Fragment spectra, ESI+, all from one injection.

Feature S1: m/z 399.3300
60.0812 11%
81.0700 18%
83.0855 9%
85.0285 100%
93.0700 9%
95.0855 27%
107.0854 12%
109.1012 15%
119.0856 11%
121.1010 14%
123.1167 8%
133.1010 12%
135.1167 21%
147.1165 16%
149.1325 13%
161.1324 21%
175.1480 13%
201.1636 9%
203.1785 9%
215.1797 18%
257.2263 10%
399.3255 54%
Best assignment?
Fragments with one fitting formula: 161.1324 C12H17+, 149.1325 C11H17+, 147.1165 C11H15+, 135.1167 C10H15+, 133.1010 C10H13+, 123.1167 C9H15+, 121.1010 C9H13+, 119.0856 C9H11+, 109.1012 C8H13+, 107.0854 C8H11+, 95.0855 C7H11+, 93.0700 C7H9+, 85.0285 C4H5O2+, 83.0855 C6H11+, 81.0700 C6H9+, 60.0812 C3H10N+. Eluted at 6.7 min.

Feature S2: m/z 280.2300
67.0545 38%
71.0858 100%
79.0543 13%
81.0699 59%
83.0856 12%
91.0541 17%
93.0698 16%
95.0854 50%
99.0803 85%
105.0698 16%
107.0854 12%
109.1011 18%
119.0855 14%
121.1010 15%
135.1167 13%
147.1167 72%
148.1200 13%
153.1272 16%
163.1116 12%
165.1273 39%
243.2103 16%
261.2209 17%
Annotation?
Fragments with one fitting formula: 79.0543 C6H7+, 71.0858 C5H11+, 67.0545 C5H7+. Eluted at 6.7 min.

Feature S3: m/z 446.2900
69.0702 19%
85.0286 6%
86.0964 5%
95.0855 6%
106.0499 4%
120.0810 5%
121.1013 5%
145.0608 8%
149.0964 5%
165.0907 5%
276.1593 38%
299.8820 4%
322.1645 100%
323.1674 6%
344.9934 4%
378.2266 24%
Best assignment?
Ranked ion formulas (unconfirmed): C26H40NO5+, score 0.88. If C26H40NO5+: assigned ions: 378.2266 C21H32NO5+, 322.1645 C17H24NO5+, 276.1593 C16H22NO3+, 165.0907 C10H13O2+, 149.0964 C10H13O+, 121.1013 C9H13+, 120.0810 C8H10N+, 95.0855 C7H11+, 86.0964 C5H12N+, 85.0286 C4H5O2+, 69.0702 C5H9+. Eluted at 6.7 min.

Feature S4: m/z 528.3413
86.0965 18% [C5H12N+]
104.1069 100% [C5H14NO+]
469.2687 43% [C23H43NaO6P+ loss of C3H9N]
528.3408 10% [C26H52NNaO6P+ precursor]
What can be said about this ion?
Probably LPC O-18:2, C26H52NO6P, as [M+Na]+. Eluted at 6.6 min.

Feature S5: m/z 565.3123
57.0704 4%
67.0545 15% [C5H7+]
69.0702 5% [C5H9+]
81.0336 12% [C5H5O+]
81.0699 22% [C6H9+]
83.0857 5% [C6H11+]
93.0697 6% [C7H9+]
95.0855 24% [C7H11+]
97.0283 5% [C5H5O2+]
97.1011 5% [C7H13+]
98.9842 66% [H4O4P+]
107.0854 5% [C8H11+]
109.0284 32% [C6H5O2+]
109.1011 16% [C8H13+]
121.1011 9% [C9H13+]
123.1167 5% [C9H15+]
127.0382 17% [C6H7O3+]
135.1164 9% [C10H15+]
155.0102 100% [C3H8O5P+]
173.0206 5% [C3H10O6P+]
207.0049 20% [C6H8O6P+]
263.0313 5% [C9H12O7P+]
Annotation?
Tentative composition C27H50O10P+. Eluted at 6.7 min.

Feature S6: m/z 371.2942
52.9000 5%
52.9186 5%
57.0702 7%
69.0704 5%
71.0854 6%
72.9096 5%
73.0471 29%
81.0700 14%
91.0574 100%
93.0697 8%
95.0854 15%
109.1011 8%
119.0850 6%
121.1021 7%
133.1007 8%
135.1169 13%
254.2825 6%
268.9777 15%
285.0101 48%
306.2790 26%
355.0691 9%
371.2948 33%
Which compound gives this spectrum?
Likely siloxane background ion. Eluted at 6.8 min.

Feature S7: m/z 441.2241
67.0546 1% [C5H7+]
69.0701 3% [C5H9+]
81.0700 5% [C6H9+]
93.0700 1% [C7H9+]
95.0855 7% [C7H11+]
107.0854 3% [C8H11+]
109.1012 5% [C8H13+]
115.0366 8% [C3H8NaO3+]
121.1015 2% [C9H13+]
123.1165 1% [C9H15+]
135.1162 3% [C10H15+]
147.1170 1% [C11H15+]
149.0959 1% [C10H13O+]
149.1322 2% [C11H17+]
151.0754 7% [C9H11O2+]
165.0910 23% [C10H13O2+]
177.0914 1% [C11H13O2+]
187.1477 1% [C14H19+]
191.1070 3% [C12H15O2+]
203.1066 1% [C13H15O2+]
205.1223 4% [C13H17O2+]
441.2249 100% [C24H34NaO6+ precursor]
Identity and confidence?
Ion C24H34NaO6+, likely [M+Na]+ of C24H34O6; structure open. Eluted at 6.7 min.

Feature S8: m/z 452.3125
81.0700 5% [C6H9+]
83.0857 6% [C6H11+]
84.0810 12% [C5H10N+]
95.0855 4% [C7H11+]
155.0104 7% [C3H8O5P+]
280.2997 100% [C19H38N+]
281.3022 10%
298.3100 52% [C19H40NO+]
434.3040 19% [C22H45NO5P+ loss of H2O]
452.3134 16% [C22H47NO6P+ precursor]
What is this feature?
A weak lead: LPE O-17:1, C22H46NO6P, [M+H]+. Eluted at 6.7 min.

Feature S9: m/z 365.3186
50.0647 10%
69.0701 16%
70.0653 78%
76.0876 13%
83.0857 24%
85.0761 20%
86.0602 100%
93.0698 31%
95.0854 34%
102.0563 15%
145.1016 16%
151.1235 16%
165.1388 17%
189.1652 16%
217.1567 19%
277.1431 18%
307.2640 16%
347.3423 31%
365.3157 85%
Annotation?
Fragments with one fitting formula: 165.1388 C10H17N2+, 151.1235 C9H15N2+, 145.1016 C11H13+, 95.0854 C7H11+, 93.0698 C7H9+, 86.0602 C4H8NO+, 85.0761 C4H9N2+, 83.0857 C6H11+, 70.0653 C4H8N+, 69.0701 C5H9+. Eluted at 6.7 min.

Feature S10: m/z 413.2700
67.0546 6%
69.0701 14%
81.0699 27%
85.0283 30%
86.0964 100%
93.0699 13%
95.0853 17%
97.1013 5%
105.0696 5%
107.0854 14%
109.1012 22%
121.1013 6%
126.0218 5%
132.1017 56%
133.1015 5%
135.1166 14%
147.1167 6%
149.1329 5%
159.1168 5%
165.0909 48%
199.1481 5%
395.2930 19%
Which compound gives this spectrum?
Fragments with one fitting formula: 159.1168 C12H15+, 147.1167 C11H15+, 135.1166 C10H15+, 133.1015 C10H13+, 132.1017 C6H14NO2+, 121.1013 C9H13+, 109.1012 C8H13+, 107.0854 C8H11+, 105.0696 C8H9+, 97.1013 C7H13+, 95.0853 C7H11+, 93.0699 C7H9+, 86.0964 C5H12N+, 85.0283 C4H5O2+, 81.0699 C6H9+, 69.0701 C5H9+, 67.0546 C5H7+. Eluted at 6.6 min.

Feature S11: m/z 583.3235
57.0703 16% [C4H9+]
67.0545 5% [C5H7+]
69.0700 5% [C5H9+]
71.0858 18% [C5H11+]
81.0336 5% [C5H5O+]
81.0699 11% [C6H9+]
83.0856 6% [C6H11+]
85.1013 11% [C6H13+]
95.0855 18% [C7H11+]
97.1012 9% [C7H13+]
98.9841 33% [H4O4P+]
109.0284 5% [C6H5O2+]
109.1010 8% [C8H13+]
123.1167 5% [C9H15+]
155.0103 100% [C3H8O5P+]
317.0627 4% [C9H18O10P+]
341.3050 55% [C21H41O3+]
342.3088 6%
What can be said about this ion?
Probably LPI 18:0, C27H53O12P, as [M+H-H2O]+. Eluted at 6.7 min.

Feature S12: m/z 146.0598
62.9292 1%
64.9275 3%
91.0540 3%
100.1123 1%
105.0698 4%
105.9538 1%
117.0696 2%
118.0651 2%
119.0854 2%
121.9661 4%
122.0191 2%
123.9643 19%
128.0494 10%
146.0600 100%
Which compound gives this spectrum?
The ion is C9H8NO+. Eluted at 6.6 min.

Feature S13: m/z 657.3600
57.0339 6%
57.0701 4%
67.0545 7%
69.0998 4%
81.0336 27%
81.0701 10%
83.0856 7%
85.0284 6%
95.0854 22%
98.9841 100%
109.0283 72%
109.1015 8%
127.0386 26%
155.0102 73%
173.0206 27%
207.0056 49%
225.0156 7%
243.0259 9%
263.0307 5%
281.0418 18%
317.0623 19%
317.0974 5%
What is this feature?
Fragments with one fitting formula: 127.0386 C6H7O3+, 109.1015 C8H13+, 109.0283 C6H5O2+, 95.0854 C7H11+, 85.0284 C4H5O2+, 83.0856 C6H11+, 81.0701 C6H9+, 81.0336 C5H5O+, 67.0545 C5H7+, 57.0339 C3H5O+. Ranked ion formulas (unconfirmed): C35H54NaO10+, score 0.33. Eluted at 6.7 min.

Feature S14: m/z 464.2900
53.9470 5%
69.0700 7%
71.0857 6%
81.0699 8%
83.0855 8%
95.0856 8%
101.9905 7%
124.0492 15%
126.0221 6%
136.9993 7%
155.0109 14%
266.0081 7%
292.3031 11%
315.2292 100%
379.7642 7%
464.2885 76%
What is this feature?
Fragments with one fitting formula: 95.0856 C7H11+, 83.0855 C6H11+, 81.0699 C6H9+, 71.0857 C5H11+, 69.0700 C5H9+. Eluted at 6.7 min.

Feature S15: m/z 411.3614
69.0701 7% [C5H9+]
81.0700 10% [C6H9+]
83.0856 3%
85.0285 7%
95.0855 12% [C7H11+]
109.1012 10% [C8H13+]
137.1323 6% [C10H17+]
149.0961 100% [C10H13O+]
150.0991 3%
189.1270 6% [C13H17O+]
Best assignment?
Ion C29H47O+, likely [M+H]+ of C29H46O; structure open. Eluted at 6.7 min.
Chance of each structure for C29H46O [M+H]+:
CC(C)=CCCC(C)CCCC(C)=CCCC1(C)CCc2cc(C)c(C)c(C)c2O1, p=0.13
CC(C)=CCCC(C)=CCCC(C)CCCC1(C)CCc2c(C)cc(C)c(C)c2O1 (in silico), p=0.07
something else, p=0.80

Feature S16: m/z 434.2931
57.0704 8% [C4H9+]
71.0859 7% [C5H11+]
76.0217 7% [C2H6NS+]
81.0701 7% [C6H9+]
89.0055 18% [C3H5OS+]
95.0855 11% [C7H11+]
107.0161 13% [C3H7O2S+]
114.0371 7% [C5H8NS+]
115.0210 5% [C5H7OS+]
120.0113 49% [C3H6NO2S+]
122.0269 38% [C3H8NO2S+]
132.0477 13% [C5H10NOS+]
133.0318 9% [C5H9O2S+]
160.0426 21% [C6H10NO2S+]
161.0264 9% [C6H9O3S+]
178.0533 15% [C6H12NO3S+]
179.0372 100% [C6H11O4S+]
196.0638 63% [C6H14NO4S+]
256.2631 9% [C16H34NO+]
313.2734 13% [C19H37O3+]
326.2685 26% [C19H36NO3+]
358.2414 40% [C19H36NO3S+ loss of C3H8O2]
Best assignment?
[M+H]+ of C22H43NO5S; a weak lead is CCCCCCCCCCCCCCCC(=O)NC(CSCC(O)CO)C(=O)O or something close to it. Eluted at 6.8 min.
Chance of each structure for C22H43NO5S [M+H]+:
CCCCCCCCCCCCCCCC(=O)NC(CSCC(O)CO)C(=O)O, p=0.51
CCCCCCCCCCCCCCCC(=O)NC(CSC(CO)CO)C(=O)O, p=0.09
something else, p=0.40

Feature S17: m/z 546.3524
57.0705 12% [C4H9+]
71.0858 10% [C5H11+]
81.0699 3%
85.1012 7% [C6H13+]
86.0965 35% [C5H12N+]
95.0855 9% [C7H11+]
104.1071 11% [C5H14NO+]
146.9817 100% [C2H5NaO4P+]
341.3049 38% [C21H41O3+]
487.2790 38% [C23H45NaO7P+ loss of C3H9N]
546.3563 11% [C26H54NNaO7P+ precursor]
Which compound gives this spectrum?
Ion C26H54NNaO7P+, likely [M+Na]+ of C26H54NO7P; structure open. Eluted at 6.8 min.

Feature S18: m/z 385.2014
69.0701 7% [C5H9+]
81.0701 15% [C6H9+]
93.0635 5%
93.0697 5% [C7H9+]
95.0854 10% [C7H11+]
109.1011 9% [C8H13+]
121.1014 7% [C9H13+]
133.0999 5%
135.1166 5% [C10H15+]
144.9931 35% [C3H6NaO3S+]
149.1330 6% [C11H17+]
156.1130 4%
247.7596 5%
313.1801 100% [C15H30NaO3S+ loss of C3H4O2]
343.2222 7%
385.2018 27% [C18H34NaO5S+ precursor]
Which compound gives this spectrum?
Tentative composition C18H34NaO5S+. Eluted at 6.6 min.
Chance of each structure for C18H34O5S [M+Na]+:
CCCCCCCCCCCCOC(=O)CCS(=O)CCC(=O)O (in silico), p=0.13
something else, p=0.87

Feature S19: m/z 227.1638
55.0547 15% [C4H7+]
56.0499 28%
57.0339 9% [C3H5O+]
67.0546 74% [C5H7+]
69.0701 33% [C5H9+]
79.0543 31% [C6H7+]
81.0700 100% [C6H9+]
83.0855 13% [C6H11+]
91.0541 13% [C7H7+]
93.0699 80% [C7H9+]
95.0853 31% [C7H11+]
107.0855 39% [C8H11+]
111.0805 11% [C7H11O+]
121.1013 30% [C9H13+]
131.0851 15% [C10H11+ loss of C3H12O3]
133.1009 12% [C10H13+ loss of C3H10O3]
135.1170 35% [C10H15+ loss of C3H8O3]
149.1325 76% [C11H17+ loss of C2H6O3]
159.1165 39% [C12H15+ loss of CH8O3]
177.1270 26% [C12H17O+ loss of CH6O2]
194.1538 9%
195.1383 12% [C12H19O2+ loss of CH4O]
Annotation?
Ion C13H23O3+, likely [M+H]+ of C13H22O3; structure open. Class: Fatty Acyls. Eluted at 6.6 min.

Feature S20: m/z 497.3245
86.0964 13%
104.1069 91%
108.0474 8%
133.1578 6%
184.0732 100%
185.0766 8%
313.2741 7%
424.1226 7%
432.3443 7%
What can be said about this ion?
Fragments with one fitting formula: 104.1069 C5H14NO+, 86.0964 C5H12N+. Eluted at 6.6 min.

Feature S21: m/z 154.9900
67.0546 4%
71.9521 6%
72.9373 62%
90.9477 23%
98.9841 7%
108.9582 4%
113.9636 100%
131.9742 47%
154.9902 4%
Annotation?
Likely inorganic or metal-containing ion. Eluted at 6.6 min.

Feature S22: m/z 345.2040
55.0546 4% [C4H7+]
67.0545 4%
69.0701 14% [C5H9+]
71.0857 12% [C5H11+]
76.0395 100%
81.0700 16% [C6H9+]
83.0857 14% [C6H11+]
90.0552 5%
93.0699 5% [C7H9+]
95.0855 16% [C7H11+]
97.1012 13% [C7H13+]
107.0856 11% [C8H11+]
109.1011 11% [C8H13+]
121.1010 15% [C9H13+]
123.0437 4%
123.1167 5% [C9H15+]
135.1166 14% [C10H15+]
149.1329 4% [C11H17+]
151.0755 53% [C9H11O2+]
191.1067 5% [C12H15O2+]
326.2681 12%
345.2031 49% [C19H30NaO4+ precursor]
What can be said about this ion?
Tentative composition C19H30NaO4+. This ion alone may not settle the call. Eluted at 6.7 min.

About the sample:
Sample origin: Homo sapiens
MS platform: Q Exactive
Preparation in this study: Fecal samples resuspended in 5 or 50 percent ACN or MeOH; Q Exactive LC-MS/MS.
Sample: material: feces; extract: 50% acetonitrile
Data set: Fecal characterization test dataset
